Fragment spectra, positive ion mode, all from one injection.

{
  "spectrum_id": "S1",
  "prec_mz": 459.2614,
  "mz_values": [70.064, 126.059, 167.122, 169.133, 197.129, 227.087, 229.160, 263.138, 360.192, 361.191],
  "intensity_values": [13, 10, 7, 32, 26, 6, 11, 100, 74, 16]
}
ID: Best ion formula, uncertain: C24H35N4O5+. A better scan would help confirm this. Confidence 0.72. RT = 2.5 min.
Peak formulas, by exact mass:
m/z 70.064 C4H8N+
m/z 169.133 C9H17N2O+
m/z 197.129 C10H17N2O2+
m/z 227.087 C18H11+
m/z 229.160 C16H21O+
m/z 263.138 C14H19N2O3+ loss of C10H16N2O2
m/z 360.192 C19H26N3O4+ loss of C5H9NO

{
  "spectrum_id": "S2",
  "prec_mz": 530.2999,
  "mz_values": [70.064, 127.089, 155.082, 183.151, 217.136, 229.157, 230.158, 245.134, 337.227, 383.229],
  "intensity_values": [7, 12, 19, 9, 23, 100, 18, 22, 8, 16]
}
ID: [M+H]+ of C27H39N5O6; a weak lead is CCC(C)C(NC(=O)C1CCCN1C(=O)CNC(=O)C1CCCN1C(=O)C(N)Cc1ccccc1)C(=O)O or something close to it. Class: Polypeptides. Confidence 0.52. RT = 2.5 min.
Ranked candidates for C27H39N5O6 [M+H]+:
CCC(C)C(NC(=O)C1CCCN1C(=O)CNC(=O)C1CCCN1C(=O)C(N)Cc1ccccc1)C(=O)O 0.36
CC(C)CC(NC(=O)C1CCCN1C(=O)CNC(=O)C1CCCN1C(=O)C(N)Cc1ccccc1)C(=O)O (in silico) 0.08
CCC(C)C(NC(=O)C1CCCN1C(=O)C(Cc1ccccc1)NC(=O)C1CCCN1C(=O)CN)C(=O)O 0.04
other 0.52
Peak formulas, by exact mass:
m/z 70.064 C4H8N+
m/z 155.082 C7H11N2O2+
m/z 183.151 C10H19N2O+
m/z 245.134 C19H17+

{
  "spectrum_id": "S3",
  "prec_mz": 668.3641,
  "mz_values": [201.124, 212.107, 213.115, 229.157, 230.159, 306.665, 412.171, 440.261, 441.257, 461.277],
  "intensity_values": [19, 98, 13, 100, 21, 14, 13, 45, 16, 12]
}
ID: C30H50N7O10+; most likely C30H49N7O10 as [M+H]+. No structure assigned. A better scan would help confirm this. Confidence 0.76. RT = 2.6 min.
Peak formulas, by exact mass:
m/z 201.124 C9H17N2O3+
m/z 212.107 C14H14NO+

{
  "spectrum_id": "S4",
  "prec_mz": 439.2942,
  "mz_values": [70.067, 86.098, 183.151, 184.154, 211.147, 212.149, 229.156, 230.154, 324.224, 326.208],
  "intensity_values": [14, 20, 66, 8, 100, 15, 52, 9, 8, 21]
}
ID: C22H39N4O5+; most likely C22H38N4O5 as [M+H]+. No structure assigned. Class: Polypeptides. A better scan would help confirm this. Confidence 0.92. RT = 2.6 min.
Peak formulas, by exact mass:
m/z 183.151 C10H19N2O+
m/z 211.147 C16H19+
m/z 230.154 C15H20NO+
m/z 324.224 C17H30N3O3+ loss of C5H9NO2

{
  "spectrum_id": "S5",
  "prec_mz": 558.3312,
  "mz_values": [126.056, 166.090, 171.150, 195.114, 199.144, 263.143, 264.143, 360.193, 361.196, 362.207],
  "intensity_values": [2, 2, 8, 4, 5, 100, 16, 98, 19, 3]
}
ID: Likely CC(C)C(N)C(=O)NC(C(=O)N1CCCC1C(=O)N1CCCC1C(=O)NC(Cc1ccccc1)C(=O)O)C(C)C or a close isomer (C29H43N5O6, [M+H]+). Class: Polypeptides. Confidence 0.79. RT = 2.6 min.
Ranked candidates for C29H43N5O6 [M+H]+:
CC(C)C(N)C(=O)NC(C(=O)N1CCCC1C(=O)N1CCCC1C(=O)NC(Cc1ccccc1)C(=O)O)C(C)C 0.79
other 0.21
Peak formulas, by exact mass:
m/z 171.150 C9H19N2O+
m/z 195.114 C10H15N2O2+
m/z 199.144 C10H19N2O2+
m/z 263.143 C19H19O+
m/z 360.193 C19H26N3O4+ loss of C10H18N2O2

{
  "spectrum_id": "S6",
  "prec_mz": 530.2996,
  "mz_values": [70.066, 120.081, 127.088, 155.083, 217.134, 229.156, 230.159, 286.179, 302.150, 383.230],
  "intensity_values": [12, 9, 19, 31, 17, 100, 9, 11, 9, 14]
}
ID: [M+H]+ of C27H39N5O6; a weak lead is CCC(C)C(NC(=O)C1CCCN1C(=O)CNC(=O)C1CCCN1C(=O)C(N)Cc1ccccc1)C(=O)O or something close to it. Class: Polypeptides. Confidence 0.52. RT = 2.6 min.
Ranked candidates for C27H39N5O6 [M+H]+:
CCC(C)C(NC(=O)C1CCCN1C(=O)CNC(=O)C1CCCN1C(=O)C(N)Cc1ccccc1)C(=O)O 0.36
CC(C)CC(NC(=O)C1CCCN1C(=O)CNC(=O)C1CCCN1C(=O)C(N)Cc1ccccc1)C(=O)O (in silico) 0.08
CCC(C)C(NC(=O)C1CCCN1C(=O)C(Cc1ccccc1)NC(=O)C1CCCN1C(=O)CN)C(=O)O 0.04
other 0.52
Peak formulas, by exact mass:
m/z 70.066 C4H8N+
m/z 120.081 C8H10N+
m/z 127.088 C6H11N2O+
m/z 155.083 C7H11N2O2+
m/z 217.134 C13H17N2O+
m/z 229.156 C11H21N2O3+
m/z 302.150 C16H20N3O3+

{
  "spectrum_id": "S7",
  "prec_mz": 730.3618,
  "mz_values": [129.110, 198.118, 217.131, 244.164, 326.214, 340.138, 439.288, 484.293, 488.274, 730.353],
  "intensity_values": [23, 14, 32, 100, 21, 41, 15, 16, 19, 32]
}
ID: C35H52N7O8S+; most likely C35H51N7O8S as [M+H]+. No structure assigned. A better scan would help confirm this. Confidence 0.79. RT = 2.6 min.
Ranked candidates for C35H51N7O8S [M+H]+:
CSCCC(NC(=O)C1CCC(=O)N1)C(=O)N1CCCC1C(=O)NC(Cc1ccccc1)C(=O)N1CCCC1C(=O)NC(CCCCN)C(=O)O (in silico) 0.16
other 0.84
Peak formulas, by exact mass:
m/z 244.164 C11H22N3O3+
m/z 730.353 C35H52N7O8S+ precursor

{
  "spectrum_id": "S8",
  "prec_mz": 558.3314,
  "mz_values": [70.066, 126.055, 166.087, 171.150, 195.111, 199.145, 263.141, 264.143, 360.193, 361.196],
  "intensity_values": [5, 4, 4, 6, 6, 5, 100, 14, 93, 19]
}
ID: Likely CC(C)C(N)C(=O)NC(C(=O)N1CCCC1C(=O)N1CCCC1C(=O)NC(Cc1ccccc1)C(=O)O)C(C)C or a close isomer (C29H43N5O6, [M+H]+). Class: Polypeptides. Confidence 0.79. RT = 2.7 min.
Ranked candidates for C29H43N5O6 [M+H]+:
CC(C)C(N)C(=O)NC(C(=O)N1CCCC1C(=O)N1CCCC1C(=O)NC(Cc1ccccc1)C(=O)O)C(C)C 0.79
other 0.21
Peak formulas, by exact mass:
m/z 70.066 C4H8N+
m/z 171.150 C9H19N2O+
m/z 199.145 C10H19N2O2+
m/z 360.193 C19H26N3O4+ loss of C10H18N2O2

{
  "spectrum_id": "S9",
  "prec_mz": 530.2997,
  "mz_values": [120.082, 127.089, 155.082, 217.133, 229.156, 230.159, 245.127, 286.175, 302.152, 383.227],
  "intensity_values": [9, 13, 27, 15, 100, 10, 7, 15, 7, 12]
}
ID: [M+H]+ of C27H39N5O6; a weak lead is CCC(C)C(NC(=O)C1CCCN1C(=O)CNC(=O)C1CCCN1C(=O)C(N)Cc1ccccc1)C(=O)O or something close to it. Class: Polypeptides. Confidence 0.52. RT = 2.7 min.
Ranked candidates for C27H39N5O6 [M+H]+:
CCC(C)C(NC(=O)C1CCCN1C(=O)CNC(=O)C1CCCN1C(=O)C(N)Cc1ccccc1)C(=O)O 0.36
CC(C)CC(NC(=O)C1CCCN1C(=O)CNC(=O)C1CCCN1C(=O)C(N)Cc1ccccc1)C(=O)O (in silico) 0.08
CCC(C)C(NC(=O)C1CCCN1C(=O)C(Cc1ccccc1)NC(=O)C1CCCN1C(=O)CN)C(=O)O 0.04
other 0.52
Peak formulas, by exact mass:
m/z 120.082 C8H10N+
m/z 155.082 C7H11N2O2+
m/z 217.133 C13H17N2O+
m/z 245.127 C14H17N2O2+
m/z 302.152 C16H20N3O3+

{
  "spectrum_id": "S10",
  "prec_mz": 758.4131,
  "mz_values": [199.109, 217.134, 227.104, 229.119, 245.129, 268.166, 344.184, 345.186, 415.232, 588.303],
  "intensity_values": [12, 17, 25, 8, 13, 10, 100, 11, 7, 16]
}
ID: C37H56N7O10+; most likely C37H55N7O10 as [M+H]+. No structure assigned. Class: Carboxylic acids and derivatives. Confidence 0.88. RT = 2.8 min.
Ranked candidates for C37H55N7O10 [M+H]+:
CC(NC(=O)C(N)C(C)C)C(=O)N1CCCC1C(=O)NC(Cc1ccccc1)C(=O)N1CCCC1C(=O)NC(CCC(=O)O)C(=O)NC(C(=O)O)C(C)C (in silico) 0.22
other 0.78
Peak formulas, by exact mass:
m/z 199.109 C9H15N2O3+
m/z 217.134 C13H17N2O+
m/z 245.129 C14H17N2O2+

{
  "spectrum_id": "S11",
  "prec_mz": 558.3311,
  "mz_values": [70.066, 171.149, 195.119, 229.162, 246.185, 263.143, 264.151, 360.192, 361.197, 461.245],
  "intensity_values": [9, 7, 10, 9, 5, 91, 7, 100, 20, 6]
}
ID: [M+H]+ of C29H43N5O6; a weak lead is CC(C)C(N)C(=O)NC(C(=O)N1CCCC1C(=O)N1CCCC1C(=O)NC(Cc1ccccc1)C(=O)O)C(C)C or something close to it. Class: Polypeptides. Confidence 0.63. RT = 2.8 min.
Ranked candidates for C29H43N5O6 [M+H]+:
CC(C)C(N)C(=O)NC(C(=O)N1CCCC1C(=O)N1CCCC1C(=O)NC(Cc1ccccc1)C(=O)O)C(C)C 0.63
other 0.37
Peak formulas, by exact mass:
m/z 70.066 C4H8N+
m/z 171.149 C9H19N2O+
m/z 195.119 C15H15+
m/z 246.185 C16H24NO+
m/z 263.143 C19H19O+
m/z 264.151 C17H18N3+
m/z 360.192 C19H26N3O4+ loss of C10H18N2O2
m/z 461.245 C28H33N2O4+ loss of CH11N3O2

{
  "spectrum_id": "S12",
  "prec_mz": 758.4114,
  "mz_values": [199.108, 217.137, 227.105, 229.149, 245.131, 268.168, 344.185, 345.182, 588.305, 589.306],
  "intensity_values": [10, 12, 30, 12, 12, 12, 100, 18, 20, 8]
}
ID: C37H56N7O10+; most likely C37H55N7O10 as [M+H]+. No structure assigned. Class: Carboxylic acids and derivatives. Confidence 0.85. RT = 2.8 min.
Ranked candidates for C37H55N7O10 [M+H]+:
CC(NC(=O)C(N)C(C)C)C(=O)N1CCCC1C(=O)NC(Cc1ccccc1)C(=O)N1CCCC1C(=O)NC(CCC(=O)O)C(=O)NC(C(=O)O)C(C)C (in silico) 0.22
other 0.78
Peak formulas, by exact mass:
m/z 199.108 C9H15N2O3+

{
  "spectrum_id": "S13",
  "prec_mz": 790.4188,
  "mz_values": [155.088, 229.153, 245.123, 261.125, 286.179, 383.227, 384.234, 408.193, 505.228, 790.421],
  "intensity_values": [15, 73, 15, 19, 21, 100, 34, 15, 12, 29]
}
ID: Likely CCC(C)C(NC(=O)C1CCCN1C(=O)CNC(=O)C1CCCN1C(=O)C(Cc1ccccc1)NC(=O)C1CCCN1C(=O)C(N)Cc1ccc(O)cc1)C(=O)O or a close isomer (C41H55N7O9, [M+H]+). Confidence 0.71. RT = 2.9 min.
Ranked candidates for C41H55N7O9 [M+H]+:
CCC(C)C(NC(=O)C1CCCN1C(=O)CNC(=O)C1CCCN1C(=O)C(Cc1ccccc1)NC(=O)C1CCCN1C(=O)C(N)Cc1ccc(O)cc1)C(=O)O 0.71
other 0.29
Peak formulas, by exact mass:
m/z 229.153 C11H21N2O3+
m/z 790.421 C41H56N7O9+ precursor

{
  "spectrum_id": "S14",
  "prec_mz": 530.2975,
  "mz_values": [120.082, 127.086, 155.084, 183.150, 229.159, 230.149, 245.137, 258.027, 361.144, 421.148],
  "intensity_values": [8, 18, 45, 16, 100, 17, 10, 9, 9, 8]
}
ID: [M+H]+ of C27H39N5O6; a weak lead is CCC(C)C(NC(=O)C1CCCN1C(=O)CNC(=O)C1CCCN1C(=O)C(N)Cc1ccccc1)C(=O)O or something close to it. Class: Polypeptides. A better scan would help confirm this. Confidence 0.52. RT = 2.9 min.
Ranked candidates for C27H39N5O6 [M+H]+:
CCC(C)C(NC(=O)C1CCCN1C(=O)CNC(=O)C1CCCN1C(=O)C(N)Cc1ccccc1)C(=O)O 0.33
CC(C)CC(NC(=O)C1CCCN1C(=O)CNC(=O)C1CCCN1C(=O)C(N)Cc1ccccc1)C(=O)O (in silico) 0.07
CCC(C)C(NC(=O)C1CCCN1C(=O)C(Cc1ccccc1)NC(=O)C1CCCN1C(=O)CN)C(=O)O 0.03
other 0.57
Peak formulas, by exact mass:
m/z 120.082 C8H10N+
m/z 127.086 C6H11N2O+
m/z 155.084 C12H11+
m/z 183.150 C10H19N2O+
m/z 229.159 C16H21O+
m/z 230.149 C10H20N3O3+

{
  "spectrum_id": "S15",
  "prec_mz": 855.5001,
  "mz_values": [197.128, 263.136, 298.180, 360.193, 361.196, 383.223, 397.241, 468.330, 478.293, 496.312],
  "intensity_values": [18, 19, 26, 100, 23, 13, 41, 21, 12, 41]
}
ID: Best ion formula, uncertain: C43H67N8O10+. Confidence 0.51. RT = 3.0 min.
Ranked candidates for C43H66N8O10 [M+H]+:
CC(C)C(NC(=O)C(NC(=O)C1CCCN1C(=O)C(N)C(C)O)C(C)C)C(=O)NC(C(=O)N1CCCC1C(=O)N1CCCC1C(=O)NC(Cc1ccccc1)C(=O)O)C(C)C 0.15
other 0.85
Peak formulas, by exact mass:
m/z 197.128 C10H17N2O2+

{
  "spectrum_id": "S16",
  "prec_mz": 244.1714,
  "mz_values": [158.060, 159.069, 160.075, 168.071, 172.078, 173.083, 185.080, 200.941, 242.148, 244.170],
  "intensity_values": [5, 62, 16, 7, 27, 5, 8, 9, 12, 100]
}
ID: [M+H]+ of C16H21NO; best candidate, uncertain: HHQ, CCCCCCCc1cc(=O)c2ccccc2[nH]1. A better scan would help confirm this. Confidence 0.62. RT = 3.3 min.
Ranked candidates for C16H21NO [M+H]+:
HHQ, CCCCCCCc1cc(=O)c2ccccc2[nH]1 0.62
other 0.38
Peak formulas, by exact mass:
m/z 158.060 C10H8NO+ loss of C6H14
m/z 160.075 C10H10NO+ loss of C6H12
m/z 244.170 C16H22NO+ precursor

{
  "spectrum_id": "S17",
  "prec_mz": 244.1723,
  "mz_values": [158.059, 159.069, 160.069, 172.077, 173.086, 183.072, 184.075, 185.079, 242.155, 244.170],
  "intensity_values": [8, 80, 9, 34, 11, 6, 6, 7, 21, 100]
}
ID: Best ion formula, uncertain: C16H22NO+. A better scan would help confirm this. Confidence 0.58. RT = 3.4 min.
Ranked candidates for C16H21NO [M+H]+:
HHQ, CCCCCCCc1cc(=O)c2ccccc2[nH]1 0.11
other 0.89
Peak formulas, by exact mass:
m/z 158.059 C10H8NO+ loss of C6H14
m/z 172.077 C11H10NO+ loss of C5H12
m/z 244.170 C16H22NO+ precursor

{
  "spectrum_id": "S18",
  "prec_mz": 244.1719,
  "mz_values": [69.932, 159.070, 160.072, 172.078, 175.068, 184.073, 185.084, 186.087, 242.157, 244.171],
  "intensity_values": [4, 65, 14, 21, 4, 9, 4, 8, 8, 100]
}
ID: Best ion formula, uncertain: C16H22NO+. A better scan would help confirm this. Much of the strong signal is not assigned to this ion. RT = 3.5 min

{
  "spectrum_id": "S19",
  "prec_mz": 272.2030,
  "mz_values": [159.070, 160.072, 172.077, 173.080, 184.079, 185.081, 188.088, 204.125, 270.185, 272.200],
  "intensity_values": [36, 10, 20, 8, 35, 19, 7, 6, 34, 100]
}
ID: Best ion formula, uncertain: C18H26NO+. A better scan would help confirm this. RT = 3.5 min

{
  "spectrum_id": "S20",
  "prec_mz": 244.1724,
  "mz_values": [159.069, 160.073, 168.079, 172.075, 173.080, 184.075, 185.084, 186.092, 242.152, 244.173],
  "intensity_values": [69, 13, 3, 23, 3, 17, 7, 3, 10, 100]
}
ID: Best ion formula, uncertain: C16H22NO+. A better scan would help confirm this. Confidence 0.82. RT = 3.6 min.
Ranked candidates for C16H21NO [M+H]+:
HHQ, CCCCCCCc1cc(=O)c2ccccc2[nH]1 0.08
2-(5-methylhexyl)-1H-quinolin-4-one, CC(C)CCCCc1cc(=O)c2ccccc2[nH]1 0.06
other 0.86
Peak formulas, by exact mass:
m/z 172.075 C11H10NO+ loss of C5H12
m/z 186.092 C12H12NO+ loss of C4H10

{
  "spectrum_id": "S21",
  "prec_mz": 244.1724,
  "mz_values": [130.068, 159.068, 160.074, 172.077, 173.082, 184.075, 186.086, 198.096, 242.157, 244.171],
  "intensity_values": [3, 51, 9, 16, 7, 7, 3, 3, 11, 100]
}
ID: Likely HHQ, CCCCCCCc1cc(=O)c2ccccc2[nH]1 (C16H21NO, [M+H]+). Class: Quinolines and derivatives. A better scan would help confirm this. Confidence 0.88. RT = 3.8 min.
Ranked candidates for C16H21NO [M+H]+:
HHQ, CCCCCCCc1cc(=O)c2ccccc2[nH]1 0.88
other 0.12
Peak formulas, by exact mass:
m/z 172.077 C11H10NO+ (*CCc1cc(=O)c2ccccc2[nH]1)
m/z 244.171 C16H22NO+ precursor

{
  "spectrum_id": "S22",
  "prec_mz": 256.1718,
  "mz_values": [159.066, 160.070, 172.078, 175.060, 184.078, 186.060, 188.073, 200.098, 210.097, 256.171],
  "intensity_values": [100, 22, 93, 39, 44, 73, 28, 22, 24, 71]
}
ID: Ion formula C17H22NO+; adduct and structure open. Much of the strong signal is not assigned to this ion. RT = 3.9 min

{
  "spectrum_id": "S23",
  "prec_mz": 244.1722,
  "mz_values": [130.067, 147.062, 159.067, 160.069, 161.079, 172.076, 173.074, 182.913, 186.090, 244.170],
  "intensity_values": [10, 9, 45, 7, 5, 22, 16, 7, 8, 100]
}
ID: [M+H]+ of C16H21NO; best candidate, uncertain: HHQ, CCCCCCCc1cc(=O)c2ccccc2[nH]1. A better scan would help confirm this. Confidence 0.64. RT = 3.9 min.
Ranked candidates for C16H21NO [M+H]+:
HHQ, CCCCCCCc1cc(=O)c2ccccc2[nH]1 0.64
other 0.36
Peak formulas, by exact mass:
m/z 130.067 C9H8N+ loss of C7H14O
m/z 172.076 C11H10NO+ loss of C5H12
m/z 186.090 C12H12NO+ loss of C4H10
m/z 244.170 C16H22NO+ precursor

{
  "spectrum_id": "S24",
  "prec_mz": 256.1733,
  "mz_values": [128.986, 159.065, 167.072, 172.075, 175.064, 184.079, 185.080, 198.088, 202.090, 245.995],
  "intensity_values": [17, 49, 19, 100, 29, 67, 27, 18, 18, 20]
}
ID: Probably not a sample metabolite as such: calcium adduct ion, CaC13H28O2+. Confidence 0.65. RT = 4.0 min

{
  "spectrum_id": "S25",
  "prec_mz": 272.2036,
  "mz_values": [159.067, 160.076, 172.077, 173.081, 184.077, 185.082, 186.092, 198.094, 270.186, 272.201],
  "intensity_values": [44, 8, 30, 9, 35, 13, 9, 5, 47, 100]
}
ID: Best ion formula, uncertain: C18H26NO+. A better scan would help confirm this. RT = 4.0 min

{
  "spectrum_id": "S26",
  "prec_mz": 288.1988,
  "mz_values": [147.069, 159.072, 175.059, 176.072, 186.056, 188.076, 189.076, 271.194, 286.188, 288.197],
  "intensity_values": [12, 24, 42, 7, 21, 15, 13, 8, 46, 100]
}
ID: Best ion formula, uncertain: C18H26NO2+. A better scan would help confirm this. Much of the strong signal is not assigned to this ion. RT = 4.0 min

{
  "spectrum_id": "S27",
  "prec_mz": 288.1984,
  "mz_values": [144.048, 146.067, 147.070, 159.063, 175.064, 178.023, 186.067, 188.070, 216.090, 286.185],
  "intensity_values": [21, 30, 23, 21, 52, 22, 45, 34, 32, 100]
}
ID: Best ion formula, uncertain: C18H26NO2+. RT = 4.0 min

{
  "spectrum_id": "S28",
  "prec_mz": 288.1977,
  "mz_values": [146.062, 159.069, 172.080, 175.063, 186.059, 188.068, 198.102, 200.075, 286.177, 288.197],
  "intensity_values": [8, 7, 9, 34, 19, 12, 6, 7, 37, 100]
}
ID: Best ion formula, uncertain: C18H26NO2+. A better scan would help confirm this. RT = 4.1 min

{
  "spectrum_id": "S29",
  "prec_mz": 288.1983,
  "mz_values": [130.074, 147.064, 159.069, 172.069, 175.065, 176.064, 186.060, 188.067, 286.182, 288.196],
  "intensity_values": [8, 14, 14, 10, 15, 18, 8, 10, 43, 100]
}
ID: Best ion formula, uncertain: C18H26NO2+. RT = 4.2 min

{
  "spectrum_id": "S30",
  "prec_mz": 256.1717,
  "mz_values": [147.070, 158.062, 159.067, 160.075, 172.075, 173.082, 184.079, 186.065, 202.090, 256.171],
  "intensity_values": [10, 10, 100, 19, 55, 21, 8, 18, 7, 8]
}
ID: Probably not a sample metabolite as such: calcium adduct ion, CaC13H28O2+. Confidence 0.65. RT = 4.2 min

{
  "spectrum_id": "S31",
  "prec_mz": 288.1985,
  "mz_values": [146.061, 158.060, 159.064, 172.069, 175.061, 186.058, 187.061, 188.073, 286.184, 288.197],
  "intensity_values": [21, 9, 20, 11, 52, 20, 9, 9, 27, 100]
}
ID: Best ion formula, uncertain: C18H26NO2+. A better scan would help confirm this. RT = 4.2 min

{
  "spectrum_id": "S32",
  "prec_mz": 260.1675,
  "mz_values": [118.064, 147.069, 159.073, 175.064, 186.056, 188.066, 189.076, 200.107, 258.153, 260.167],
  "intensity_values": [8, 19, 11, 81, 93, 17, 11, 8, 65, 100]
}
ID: Best ion formula, uncertain: C16H22NO2+. A better scan would help confirm this. RT = 4.2 min

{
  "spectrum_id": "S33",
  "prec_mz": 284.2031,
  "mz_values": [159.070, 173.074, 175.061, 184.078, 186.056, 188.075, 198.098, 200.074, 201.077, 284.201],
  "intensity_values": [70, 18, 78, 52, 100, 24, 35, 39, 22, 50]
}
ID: Best ion formula, uncertain: C19H26NO+. Much of the strong signal is not assigned to this ion. RT = 4.3 min

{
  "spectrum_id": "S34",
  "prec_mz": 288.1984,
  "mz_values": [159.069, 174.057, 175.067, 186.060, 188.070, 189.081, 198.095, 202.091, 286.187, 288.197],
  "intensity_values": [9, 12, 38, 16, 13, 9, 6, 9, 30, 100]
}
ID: Probably not a sample metabolite as such: magnesium adduct ion, MgC14H29N2ONa+. Confidence 0.58. RT = 4.3 min

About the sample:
Organism: Pseudomonas aeruginosa
Mass spectrometer: microTOF LC
Study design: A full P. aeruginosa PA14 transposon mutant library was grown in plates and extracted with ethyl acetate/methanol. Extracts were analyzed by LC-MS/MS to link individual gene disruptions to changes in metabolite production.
Strain: PA14
Genotype: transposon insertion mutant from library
Extract: ethyl acetate/methanol
Dataset: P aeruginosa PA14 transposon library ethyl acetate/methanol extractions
